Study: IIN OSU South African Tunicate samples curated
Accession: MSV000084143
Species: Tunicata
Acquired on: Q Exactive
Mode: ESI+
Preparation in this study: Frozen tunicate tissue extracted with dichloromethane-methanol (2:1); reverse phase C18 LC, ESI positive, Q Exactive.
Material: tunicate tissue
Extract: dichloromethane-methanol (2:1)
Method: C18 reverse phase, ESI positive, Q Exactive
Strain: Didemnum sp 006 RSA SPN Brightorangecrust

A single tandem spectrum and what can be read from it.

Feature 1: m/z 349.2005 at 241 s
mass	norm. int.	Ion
82.945	3.6
95.086	11.3	C7H11+
97.065	21.6	C6H9O+
113.096	45.5	C7H13O+
155.107	100.0	C9H15O2+ (C11H14O3 lost)
179.070	2.6
349.199	9.7	precursor
Interpretation: Best ion formula, uncertain: C20H29O5+.
Structure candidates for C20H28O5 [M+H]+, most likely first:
Isocohumulone, CC(C)=CCC(=O)C1(O)C(O)=C(C(=O)C(C)C)C(=O)C1CC=C(C)C 9%
CC12CCC(=O)C=C1CCC1C2CCC2(C(O)O)C(C(=O)O)CCC12 3%
not listed 88%
